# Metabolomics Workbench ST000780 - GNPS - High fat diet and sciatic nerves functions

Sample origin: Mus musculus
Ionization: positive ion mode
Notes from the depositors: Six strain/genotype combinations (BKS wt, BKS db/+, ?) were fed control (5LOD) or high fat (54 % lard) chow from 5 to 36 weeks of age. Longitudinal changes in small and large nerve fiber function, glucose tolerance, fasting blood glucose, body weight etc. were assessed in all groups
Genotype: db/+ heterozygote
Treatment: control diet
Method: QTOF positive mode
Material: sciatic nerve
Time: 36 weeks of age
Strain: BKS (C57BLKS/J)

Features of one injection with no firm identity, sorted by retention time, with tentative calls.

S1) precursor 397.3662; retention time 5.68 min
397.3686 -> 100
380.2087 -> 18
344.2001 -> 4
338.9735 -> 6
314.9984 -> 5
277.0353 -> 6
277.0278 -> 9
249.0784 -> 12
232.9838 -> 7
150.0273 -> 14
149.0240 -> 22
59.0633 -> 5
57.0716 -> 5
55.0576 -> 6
Tentative composition C25H49O3+.

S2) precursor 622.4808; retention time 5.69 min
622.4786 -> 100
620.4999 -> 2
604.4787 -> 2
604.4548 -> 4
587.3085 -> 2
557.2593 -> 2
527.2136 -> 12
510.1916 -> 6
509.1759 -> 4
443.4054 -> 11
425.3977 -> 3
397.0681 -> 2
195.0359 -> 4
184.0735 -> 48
Tentatively the lipid PC O-25:0 (C33H68NO7P, [M+H]+).
Annotated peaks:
  622.4786: C33H69NO7P+ precursor
  425.3977: C27H53O3+
  184.0735: C5H15NO4P+

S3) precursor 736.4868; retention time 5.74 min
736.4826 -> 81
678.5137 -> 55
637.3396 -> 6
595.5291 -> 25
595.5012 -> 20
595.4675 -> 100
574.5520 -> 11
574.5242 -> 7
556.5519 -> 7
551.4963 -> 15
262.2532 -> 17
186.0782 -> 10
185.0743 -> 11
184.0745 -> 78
Ion formula C41H71NO8P+; adduct and structure open.

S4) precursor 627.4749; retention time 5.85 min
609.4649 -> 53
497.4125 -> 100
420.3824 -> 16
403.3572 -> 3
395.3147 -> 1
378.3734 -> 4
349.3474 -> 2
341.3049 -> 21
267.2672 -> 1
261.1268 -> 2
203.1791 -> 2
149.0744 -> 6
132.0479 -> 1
Tentative composition C35H67N2O5S+.
Structure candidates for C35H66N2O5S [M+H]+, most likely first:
  CCCCCCCCC=CCCCCCCCCCCCCCC(=O)SCCNC(=O)CCNC(=O)C(O)C(C)(C)CO (in silico): 0.18
  something else: 0.82
Annotated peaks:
  609.4649: C35H65N2O4S+ (H2O lost)
  420.3824: C27H50NO2+
  341.3049: C21H41O3+
  149.0744: C5H13N2OS+

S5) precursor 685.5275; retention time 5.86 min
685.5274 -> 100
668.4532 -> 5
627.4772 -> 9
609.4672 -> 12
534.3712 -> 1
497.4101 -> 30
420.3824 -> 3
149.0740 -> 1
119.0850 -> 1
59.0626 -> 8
Tentative formulas, best first: C45H69N2O3+ (score 0.09, explains 68%). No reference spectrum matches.

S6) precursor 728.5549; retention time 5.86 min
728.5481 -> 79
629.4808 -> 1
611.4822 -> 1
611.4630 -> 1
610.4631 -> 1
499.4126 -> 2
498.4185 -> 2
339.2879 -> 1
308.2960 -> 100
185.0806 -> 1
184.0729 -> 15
Tentative formulas, best first: C41H79NO7P+ (score 0.55, explains 100%). Top candidate: [M+H]+ of C41H78NO7P. Assuming C41H79NO7P+: fragments: 308.2960 C20H38NO+, 184.0729 C5H15NO4P+. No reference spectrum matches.

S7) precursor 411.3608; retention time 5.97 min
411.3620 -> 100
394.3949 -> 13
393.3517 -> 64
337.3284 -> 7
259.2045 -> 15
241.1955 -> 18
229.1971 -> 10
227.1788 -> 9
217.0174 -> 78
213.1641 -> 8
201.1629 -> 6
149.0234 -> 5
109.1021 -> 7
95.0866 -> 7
Tentative composition C29H47O+.
Structure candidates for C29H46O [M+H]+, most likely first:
  4alpha-methyl-5alpha-ergosta-8,14,24(28)-trien-3beta-ol, C=C(CCC(C)C1CC=C2C3=C(CCC21C)C1(C)CCC(O)C(C)C1CC3)C(C)C: 0.16
  4,4-Dimethylcholesta-8,14,24-trienol, CC(C)=CCCC(C)C1CC=C2C3=C(CCC21C)C1(C)CCC(O)C(C)(C)C1CC3: 0.12
  Stigmasta-7,22E,25-trien-3beta-ol, C=C(C)C(C=CC(C)C1CCC2C3=CCC4CC(O)CCC4(C)C3CCC21C)CC: 0.11
  something else: 0.61
Annotated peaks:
  411.3620: C29H47O+ precursor
  393.3517: C29H45+ (H2O lost)
  259.2045: C18H27O+
  241.1955: C18H25+
  227.1788: C17H23+
  213.1641: C16H21+
  201.1629: C15H21+
  109.1021: C8H13+
  95.0866: C7H11+

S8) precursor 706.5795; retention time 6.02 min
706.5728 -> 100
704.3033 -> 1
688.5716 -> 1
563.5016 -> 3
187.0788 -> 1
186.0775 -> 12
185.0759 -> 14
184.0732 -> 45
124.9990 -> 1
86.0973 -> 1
Tentative formulas, best first: C38H81N3O6P+ (score 0.15, explains 90%). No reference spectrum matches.

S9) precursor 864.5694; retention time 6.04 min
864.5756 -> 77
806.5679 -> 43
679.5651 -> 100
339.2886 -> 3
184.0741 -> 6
Probably PS 42:6, C48H82NO10P, as [M+H]+.
Annotated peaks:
  864.5756: C48H83NO10P+ precursor
  806.5679: C46H81NO8P+ (C2H2O2 lost)
  184.0741: C5H15NO4P+

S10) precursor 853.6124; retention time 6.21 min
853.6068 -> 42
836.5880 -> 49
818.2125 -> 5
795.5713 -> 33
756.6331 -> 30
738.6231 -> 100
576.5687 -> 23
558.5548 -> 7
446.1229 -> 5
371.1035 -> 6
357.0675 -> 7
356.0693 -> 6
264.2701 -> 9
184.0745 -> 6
Tentative composition C44H89N2O11S+. Another ion of the same compound would help confirm this.

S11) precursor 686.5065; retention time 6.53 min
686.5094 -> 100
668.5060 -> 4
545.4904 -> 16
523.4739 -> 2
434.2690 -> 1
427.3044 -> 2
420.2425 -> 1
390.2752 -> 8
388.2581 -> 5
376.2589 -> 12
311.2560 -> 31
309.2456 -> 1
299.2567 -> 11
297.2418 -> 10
Ion formula C38H73NO7P+; adduct and structure open. Class: Glycerophospholipids.
Annotated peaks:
  686.5094: C38H73NO7P+ precursor
  668.5060: C38H71NO6P+ (H2O lost)
  545.4904: C36H65O3+
  523.4739: C33H63O4+
  434.2690: C21H41NO6P+
  390.2752: C20H41NO4P+
  376.2589: C19H39NO4P+
  299.2567: C18H35O3+
  297.2418: C18H33O3+

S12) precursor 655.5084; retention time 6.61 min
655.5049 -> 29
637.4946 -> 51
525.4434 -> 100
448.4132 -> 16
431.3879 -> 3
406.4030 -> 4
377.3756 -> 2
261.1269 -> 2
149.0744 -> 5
Tentative composition C37H71N2O5S+.
Annotated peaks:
  655.5049: C37H71N2O5S+ precursor
  637.4946: C37H69N2O4S+ (H2O lost)
  448.4132: C29H54NO2+
  406.4030: C27H52NO+
  149.0744: C5H13N2OS+

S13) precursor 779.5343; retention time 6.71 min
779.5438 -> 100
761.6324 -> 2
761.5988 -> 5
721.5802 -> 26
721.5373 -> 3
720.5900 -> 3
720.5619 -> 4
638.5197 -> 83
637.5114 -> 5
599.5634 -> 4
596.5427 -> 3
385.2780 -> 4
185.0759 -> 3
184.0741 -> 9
Tentative composition C44H77NO8P+. What was isolated is the M+1 isotope of that ion.

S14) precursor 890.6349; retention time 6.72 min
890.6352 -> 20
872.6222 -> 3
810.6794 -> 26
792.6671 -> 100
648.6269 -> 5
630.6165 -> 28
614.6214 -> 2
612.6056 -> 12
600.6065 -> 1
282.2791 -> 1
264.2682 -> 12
Ion formula C48H92NO11S+; adduct and structure open.

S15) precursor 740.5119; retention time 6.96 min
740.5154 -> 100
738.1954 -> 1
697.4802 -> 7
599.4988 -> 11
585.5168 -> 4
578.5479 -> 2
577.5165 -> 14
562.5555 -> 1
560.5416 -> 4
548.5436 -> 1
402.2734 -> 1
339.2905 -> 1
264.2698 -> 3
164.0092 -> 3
Neutral losses: C2H8NO4P to 599.4988. Tentative formulas, best first: C39H76NNaO8P+ (score 0.11, explains 91%). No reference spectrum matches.
